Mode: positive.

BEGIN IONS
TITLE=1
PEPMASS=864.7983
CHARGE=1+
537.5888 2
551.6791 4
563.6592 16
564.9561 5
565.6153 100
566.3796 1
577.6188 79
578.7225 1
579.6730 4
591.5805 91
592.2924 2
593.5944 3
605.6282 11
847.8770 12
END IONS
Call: Best ion formula, uncertain: C54H106NO6+. RT 1707 s.

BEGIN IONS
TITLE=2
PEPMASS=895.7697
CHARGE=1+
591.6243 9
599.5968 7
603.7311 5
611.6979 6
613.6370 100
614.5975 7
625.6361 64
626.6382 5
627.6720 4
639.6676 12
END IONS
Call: Composition C56H104NaO6+; not identified further. This scan alone may not settle the call. RT 1711 s.

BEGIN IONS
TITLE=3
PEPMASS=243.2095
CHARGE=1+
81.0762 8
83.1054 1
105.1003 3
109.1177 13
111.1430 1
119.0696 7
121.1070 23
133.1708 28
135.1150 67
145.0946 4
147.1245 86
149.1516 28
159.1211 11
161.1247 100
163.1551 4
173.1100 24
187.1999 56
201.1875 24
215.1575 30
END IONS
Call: Composition C18H27+; not identified further. This scan alone may not settle the call. Much of the strong signal is not assigned to this ion. RT 1714 s.

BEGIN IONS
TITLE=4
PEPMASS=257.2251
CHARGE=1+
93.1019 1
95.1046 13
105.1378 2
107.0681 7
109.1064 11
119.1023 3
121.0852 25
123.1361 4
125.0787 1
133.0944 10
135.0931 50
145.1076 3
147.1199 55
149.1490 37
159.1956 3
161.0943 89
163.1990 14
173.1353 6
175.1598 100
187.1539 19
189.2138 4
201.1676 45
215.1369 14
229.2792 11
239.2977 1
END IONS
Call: Composition C19H29+; not identified further. This scan alone may not settle the call. Much of the strong signal is not assigned to this ion. RT 1715 s.

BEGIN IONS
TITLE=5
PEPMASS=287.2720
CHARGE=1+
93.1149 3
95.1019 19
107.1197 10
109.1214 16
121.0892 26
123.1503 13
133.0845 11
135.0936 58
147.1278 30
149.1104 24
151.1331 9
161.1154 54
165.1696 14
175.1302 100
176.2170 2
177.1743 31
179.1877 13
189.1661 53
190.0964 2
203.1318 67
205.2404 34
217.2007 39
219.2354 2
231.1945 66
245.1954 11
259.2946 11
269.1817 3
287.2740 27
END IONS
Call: Composition C21H35+; not identified further. This scan alone may not settle the call. Much of the strong signal is not assigned to this ion. RT 1715 s.

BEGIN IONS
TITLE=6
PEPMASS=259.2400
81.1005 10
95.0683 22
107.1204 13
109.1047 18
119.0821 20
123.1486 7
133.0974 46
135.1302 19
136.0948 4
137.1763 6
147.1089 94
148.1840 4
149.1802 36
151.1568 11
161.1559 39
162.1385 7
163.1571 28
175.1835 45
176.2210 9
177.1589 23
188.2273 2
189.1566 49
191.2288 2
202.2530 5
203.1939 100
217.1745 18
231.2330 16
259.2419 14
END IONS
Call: Composition C19H31+; not identified further. This scan alone may not settle the call. Much of the strong signal is not assigned to this ion. RT 1716 s.

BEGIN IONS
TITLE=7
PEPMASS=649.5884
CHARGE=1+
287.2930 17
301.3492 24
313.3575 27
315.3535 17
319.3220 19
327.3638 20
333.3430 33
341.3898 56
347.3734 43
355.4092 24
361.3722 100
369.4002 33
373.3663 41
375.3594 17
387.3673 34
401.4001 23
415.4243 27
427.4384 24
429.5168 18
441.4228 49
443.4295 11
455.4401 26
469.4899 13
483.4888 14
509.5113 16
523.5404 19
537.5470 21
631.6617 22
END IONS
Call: Best ion formula, uncertain: C45H77O2+. This scan alone may not settle the call. Much of the strong signal is not assigned to this ion. RT 1717 s.

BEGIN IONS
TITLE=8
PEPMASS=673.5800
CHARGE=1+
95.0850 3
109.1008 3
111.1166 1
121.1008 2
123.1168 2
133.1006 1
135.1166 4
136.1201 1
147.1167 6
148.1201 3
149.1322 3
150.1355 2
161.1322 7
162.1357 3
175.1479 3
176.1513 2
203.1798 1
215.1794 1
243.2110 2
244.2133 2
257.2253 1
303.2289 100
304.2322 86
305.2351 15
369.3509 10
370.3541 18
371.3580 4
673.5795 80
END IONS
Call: By mass alone: 161.1322 C12H17+, 147.1167 C11H15+. RT 1717 s.

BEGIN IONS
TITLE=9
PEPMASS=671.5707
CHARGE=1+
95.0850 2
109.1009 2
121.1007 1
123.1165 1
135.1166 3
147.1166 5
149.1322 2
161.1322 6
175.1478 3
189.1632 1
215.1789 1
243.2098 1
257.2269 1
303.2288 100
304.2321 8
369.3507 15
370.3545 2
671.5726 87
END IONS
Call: A weak lead: CE 18:2, C45H76O2, [M+Na]+. Confidence 0.58. RT 1719 s.
Fragment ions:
671.5726: C45H76NaO2+ (precursor)
369.3507: C27H45+
303.2288: C18H32NaO2+
161.1322: C12H17+
147.1166: C11H15+

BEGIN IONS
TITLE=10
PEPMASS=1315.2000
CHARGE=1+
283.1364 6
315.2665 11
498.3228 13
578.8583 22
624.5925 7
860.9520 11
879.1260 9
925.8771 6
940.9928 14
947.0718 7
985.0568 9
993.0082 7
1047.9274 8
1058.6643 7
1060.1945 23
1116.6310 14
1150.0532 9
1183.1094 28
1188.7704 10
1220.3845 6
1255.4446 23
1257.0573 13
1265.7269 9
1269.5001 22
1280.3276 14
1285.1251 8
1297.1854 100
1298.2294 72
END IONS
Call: Best ion formula, uncertain: C90H156NO4+. Another ion of the same compound would help confirm this. RT 1722 s.

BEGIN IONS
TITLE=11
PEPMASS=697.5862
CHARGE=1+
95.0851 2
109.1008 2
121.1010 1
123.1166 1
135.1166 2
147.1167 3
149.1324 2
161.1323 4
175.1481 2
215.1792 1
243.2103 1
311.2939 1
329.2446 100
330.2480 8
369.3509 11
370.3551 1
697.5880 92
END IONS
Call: Ion C47H78NaO2+, likely [M+Na]+ of C47H78O2; structure open. Class: Steroids and steroid derivatives. Confidence 0.95. RT 1722 s.
Fragment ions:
697.5880: C47H78NaO2+ (precursor)
369.3509: C27H45+
329.2446: C20H34NaO2+

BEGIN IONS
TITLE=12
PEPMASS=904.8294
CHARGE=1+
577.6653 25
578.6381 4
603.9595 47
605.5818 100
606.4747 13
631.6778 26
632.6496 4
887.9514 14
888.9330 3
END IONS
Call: Best ion formula, uncertain: C57H110NO6+. This scan alone may not settle the call. RT 1723 s.

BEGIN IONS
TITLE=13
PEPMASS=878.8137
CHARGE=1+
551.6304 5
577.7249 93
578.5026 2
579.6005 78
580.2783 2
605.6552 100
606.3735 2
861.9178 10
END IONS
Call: Composition C55H108NO6+; not identified further. This scan alone may not settle the call. RT 1725 s.

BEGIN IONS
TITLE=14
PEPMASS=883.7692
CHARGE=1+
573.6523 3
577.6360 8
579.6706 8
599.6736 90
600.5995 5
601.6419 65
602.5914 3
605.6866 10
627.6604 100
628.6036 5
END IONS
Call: Composition C55H104NaO6+; not identified further. This scan alone may not settle the call. RT 1726 s.

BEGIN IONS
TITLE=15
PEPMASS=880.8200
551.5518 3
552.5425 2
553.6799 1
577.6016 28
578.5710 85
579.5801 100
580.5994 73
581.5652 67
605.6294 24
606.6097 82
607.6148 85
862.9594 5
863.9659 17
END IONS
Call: Best ion formula, uncertain: C55H108NO6+. The selected precursor is its M+2 isotope peak. RT 1728 s.

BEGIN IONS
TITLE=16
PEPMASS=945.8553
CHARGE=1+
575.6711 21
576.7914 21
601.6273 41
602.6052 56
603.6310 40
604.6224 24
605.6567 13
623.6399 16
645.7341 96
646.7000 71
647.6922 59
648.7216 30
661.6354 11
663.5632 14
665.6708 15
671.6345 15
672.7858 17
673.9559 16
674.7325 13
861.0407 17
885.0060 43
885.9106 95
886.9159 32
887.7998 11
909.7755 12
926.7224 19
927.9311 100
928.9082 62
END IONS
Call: Best ion formula, uncertain: C59H113N2O6+. Another ion of the same compound would help confirm this. RT 1728 s.

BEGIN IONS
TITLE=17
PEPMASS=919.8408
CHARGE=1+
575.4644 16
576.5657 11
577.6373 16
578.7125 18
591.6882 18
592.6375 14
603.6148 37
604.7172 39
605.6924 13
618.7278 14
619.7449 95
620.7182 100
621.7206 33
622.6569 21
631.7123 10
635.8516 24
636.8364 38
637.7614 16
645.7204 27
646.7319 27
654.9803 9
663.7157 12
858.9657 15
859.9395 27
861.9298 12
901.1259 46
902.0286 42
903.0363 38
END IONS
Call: Best ion formula, uncertain: C57H111N2O6+. Another ion of the same compound would help confirm this. RT 1730 s.

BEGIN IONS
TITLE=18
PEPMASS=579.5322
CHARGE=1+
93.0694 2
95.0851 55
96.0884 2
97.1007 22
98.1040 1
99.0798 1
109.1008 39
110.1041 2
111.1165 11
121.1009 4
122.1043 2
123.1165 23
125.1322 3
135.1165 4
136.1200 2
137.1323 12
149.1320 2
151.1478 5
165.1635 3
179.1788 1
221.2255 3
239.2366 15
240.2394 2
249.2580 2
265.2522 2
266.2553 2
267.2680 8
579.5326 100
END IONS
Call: Best ion formula, uncertain: C37H71O4+. RT 1730 s.
Fragment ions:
579.5326: C37H71O4+ (precursor)
267.2680: C18H35O+
239.2366: C16H31O+
221.2255: C16H29+
165.1635: C12H21+
151.1478: C11H19+
137.1323: C10H17+
135.1165: C10H15+
125.1322: C9H17+
123.1165: C9H15+
121.1009: C9H13+
111.1165: C8H15+
109.1008: C8H13+
97.1007: C7H13+
95.0851: C7H11+

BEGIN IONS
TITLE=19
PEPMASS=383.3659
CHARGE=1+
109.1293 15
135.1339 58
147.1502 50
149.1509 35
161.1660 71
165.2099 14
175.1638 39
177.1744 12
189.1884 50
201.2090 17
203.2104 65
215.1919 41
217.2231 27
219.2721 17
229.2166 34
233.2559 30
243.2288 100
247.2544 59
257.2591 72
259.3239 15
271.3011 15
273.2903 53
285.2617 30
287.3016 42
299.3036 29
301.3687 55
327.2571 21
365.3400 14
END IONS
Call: Composition C28H47+; not identified further. This scan alone may not settle the call. Much of the strong signal is not assigned to this ion. RT 1733 s.

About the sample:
Species: Homo sapiens
MS platform: LTQ Velos ETD
Preparation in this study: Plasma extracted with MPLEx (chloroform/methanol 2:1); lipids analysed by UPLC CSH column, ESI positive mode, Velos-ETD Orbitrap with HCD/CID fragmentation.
Material: blood plasma
Method: LC-MS/MS lipidomics, positive mode
Title: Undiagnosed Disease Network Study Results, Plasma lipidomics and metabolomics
